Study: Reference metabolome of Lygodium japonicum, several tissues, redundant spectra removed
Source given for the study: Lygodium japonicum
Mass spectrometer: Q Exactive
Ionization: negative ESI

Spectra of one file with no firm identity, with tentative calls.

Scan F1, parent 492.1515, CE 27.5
strong (>30%): 119.050 [C8H7O-] 145.030 [C9H5O2-] 163.040 [C9H7O3-] 492.151 [C23H26NO11- (precursor)]
medium (5-30%): 59.014 [C2H3O2-] 71.014 [C3H3O2-] 89.025 [C3H5O3-] 101.024 [C4H5O3-] 113.025 [C5H5O3-] 117.035 [C8H5O-] 316.103 346.115 [C14H20NO9-] 430.151 [C22H24NO8- (CH2O3 lost)] 462.140 474.139
weak (<5%): 85.030 [C4H5O2-] 164.044 177.069
Assignment: Best ion formula, uncertain: C23H26NO11-. (p = 0.88)

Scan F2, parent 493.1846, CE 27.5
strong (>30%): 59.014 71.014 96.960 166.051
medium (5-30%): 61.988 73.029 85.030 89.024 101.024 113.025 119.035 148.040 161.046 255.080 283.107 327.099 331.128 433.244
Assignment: Fragments with one fitting formula: 161.046 C6H9O5-, 113.025 C5H5O3-, 101.024 C4H5O3-, 89.024 C3H5O3-, 85.030 C4H5O2-, 73.029 C3H5O2-, 71.014 C3H3O2-, 59.014 C2H3O2-. Often a marker: 89.024 (lactate); isomers are possible. Formula: undetermined. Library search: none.

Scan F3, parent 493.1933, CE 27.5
strong (>30%): 59.014 [C2H3O2-] 71.014 [C3H3O2-] 89.024 [C3H5O3-] 101.024 [C4H5O3-] 113.025 [C5H5O3-] 135.082 [C9H11O-] 179.071 [C10H11O3-] 197.082 [C10H13O4-] 253.094 [C9H17O8-]
medium (5-30%): 61.988 85.030 [C4H5O2-] 133.066 [C9H9O-] 145.029 [C9H5O2-] 153.092 [C9H13O2-] 161.046 [C6H9O5-] 295.119 [C15H19O6-] 433.172 [C19H29O11- (C2H4O2 lost)] 433.246
Assignment: Best ion formula, uncertain: C21H33O13-. (p = 0.89)

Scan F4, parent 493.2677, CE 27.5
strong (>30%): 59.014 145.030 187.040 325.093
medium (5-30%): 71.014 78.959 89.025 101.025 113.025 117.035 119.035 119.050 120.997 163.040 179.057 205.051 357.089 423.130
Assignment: Fragments with one fitting formula: 119.035 C4H7O4-, 113.025 C5H5O3-, 101.025 C4H5O3-, 89.025 C3H5O3-, 71.014 C3H3O2-, 59.014 C2H3O2-. Often a marker: 89.025 (lactate); isomers are possible. Formula: undetermined. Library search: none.

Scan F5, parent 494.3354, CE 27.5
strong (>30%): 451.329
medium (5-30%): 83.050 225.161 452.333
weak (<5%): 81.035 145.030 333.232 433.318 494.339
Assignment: Fragments with one fitting formula: 83.050 C5H7O-. Formula: undetermined. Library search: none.

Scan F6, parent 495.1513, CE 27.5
strong (>30%): 117.035 [C8H5O-] 145.030 [C9H5O2-] 451.161 [C22H27O10- (CO2 lost)]
medium (5-30%): 59.014 [C2H3O2-] 61.988 71.014 [C3H3O2-] 119.050 [C8H7O-] 163.040 [C9H7O3-] 166.051 187.041 [C11H7O3-]
weak (<5%): 85.030 101.025 141.017 146.033 171.022 173.045 452.165 460.146
Assignment: C23H27O12-; most likely C23H28O12 as [M-H]-. No structure assigned. (p = 0.87)

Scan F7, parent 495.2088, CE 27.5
strong (>30%): 59.014 [C2H3O2-] 61.988 71.014 [C3H3O2-] 89.025 [C3H5O3-]
medium (5-30%): 73.030 [C3H5O2-] 85.030 [C4H5O2-] 87.009 [C3H3O3-] 101.024 [C4H5O3-] 113.025 [C5H5O3-] 119.035 [C4H7O4-] 131.035 [C5H7O4-] 149.046 [C5H9O5-] 161.046 [C6H9O5-] 191.056 [C7H11O6-] 199.077 [C13H11O2-] 303.145 [C14H23O7-]
weak (<5%): 99.009 [C4H3O3-] 135.045 [C8H7O2-]
Assignment: Best ion formula, uncertain: C21H35O13-. (p = 0.84)

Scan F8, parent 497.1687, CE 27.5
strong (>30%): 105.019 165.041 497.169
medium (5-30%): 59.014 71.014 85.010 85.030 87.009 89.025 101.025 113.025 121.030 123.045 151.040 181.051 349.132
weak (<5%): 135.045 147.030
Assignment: Fragments with one fitting formula: 147.030 C5H7O5-, 123.045 C7H7O2-, 113.025 C5H5O3-, 105.019 C3H5O4-, 101.025 C4H5O3-, 89.025 C3H5O3-, 87.009 C3H3O3-, 85.030 C4H5O2-, 71.014 C3H3O2-, 59.014 C2H3O2-. Formula: undetermined. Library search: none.

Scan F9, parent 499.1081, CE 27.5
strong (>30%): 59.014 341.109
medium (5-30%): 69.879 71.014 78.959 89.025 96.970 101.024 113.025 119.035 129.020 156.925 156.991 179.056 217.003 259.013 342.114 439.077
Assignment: Candidate ion formulas, none certain: C15H24N4O13P- (score 0.58, explains 85%). Under C15H24N4O13P-: peaks explained: 439.077 C14H20N2O12P-, 259.013 C8H8N2O6P-, 217.003 C6H6N2O5P-, 179.056 C6H11O6-, 156.991 C2H6O6P-, 129.020 C5H5O4-, 119.035 C4H7O4-, 113.025 C5H5O3-, 101.024 C4H5O3-, 96.970 H2O4P-, 89.025 C3H5O3-, 78.959 O3P-, 71.014 C3H3O2-, 59.014 C2H3O2-. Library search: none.

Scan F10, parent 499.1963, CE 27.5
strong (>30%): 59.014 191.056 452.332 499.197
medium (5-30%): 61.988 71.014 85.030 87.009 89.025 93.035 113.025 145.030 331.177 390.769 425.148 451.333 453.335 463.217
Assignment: Fragments with one fitting formula: 113.025 C5H5O3-, 93.035 C6H5O-, 89.025 C3H5O3-, 87.009 C3H3O3-, 85.030 C4H5O2-, 71.014 C3H3O2-, 59.014 C2H3O2-. Often a marker: 89.025 (lactate); isomers are possible. Formula: undetermined. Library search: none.

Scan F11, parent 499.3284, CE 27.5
strong (>30%): 135.082 [C9H11O-] 499.329 [C27H47O8- (precursor)]
medium (5-30%): 57.035 [C3H5O-] 59.014 [C2H3O2-] 61.988 437.328 [C26H45O5- (CH2O3 lost)] 453.323 [C26H45O6- (CH2O2 lost)] 481.318 [C27H45O7- (H2O lost)]
weak (<5%): 71.014 [C3H3O2-] 85.030 [C4H5O2-] 97.066 [C6H9O-] 101.025 [C4H5O3-] 120.058 [C8H8O-•] 123.045 [C7H7O2-] 137.061 [C8H9O2-] 153.092 [C9H13O2-] 345.228 [C18H33O6-] 463.309 [C27H43O6- (2 H2O lost)]
Assignment: Best ion formula, uncertain: C27H47O8-. (p = 0.79)

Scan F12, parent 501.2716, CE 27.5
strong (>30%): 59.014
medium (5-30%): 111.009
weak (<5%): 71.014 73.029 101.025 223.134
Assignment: Candidate ion formulas, none certain: C25H41O10- (score 0.66, explains 92%); C26H37N4O6- (score 0.11, explains 96%). Under C25H41O10-: peaks explained: 111.009 C5H3O3-, 101.025 C4H5O3-, 59.014 C2H3O2-. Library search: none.

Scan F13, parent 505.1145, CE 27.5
strong (>30%): 121.030 [C7H5O2-]
medium (5-30%): 417.098 [C24H17O7- (C3H4O3 lost)] 505.115 [C27H21O10- (precursor)]
weak (<5%): 122.033 181.065 197.060 313.072 [C17H13O6-]
Assignment: Best ion formula, uncertain: C27H21O10-. (p = 0.66)

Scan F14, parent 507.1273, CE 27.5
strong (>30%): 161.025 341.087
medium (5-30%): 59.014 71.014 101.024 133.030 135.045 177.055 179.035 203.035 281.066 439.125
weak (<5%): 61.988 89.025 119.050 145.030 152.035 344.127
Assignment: Fragments with one fitting formula: 101.024 C4H5O3-, 71.014 C3H3O2-, 59.014 C2H3O2-. Formula: undetermined. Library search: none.

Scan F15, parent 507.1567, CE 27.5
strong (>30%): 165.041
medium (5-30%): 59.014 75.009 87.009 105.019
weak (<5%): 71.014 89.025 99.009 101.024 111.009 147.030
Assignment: Fragments with one fitting formula: 105.019 C3H5O4-, 87.009 C3H3O3-, 75.009 C2H3O3-, 59.014 C2H3O2-. Formula: undetermined. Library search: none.
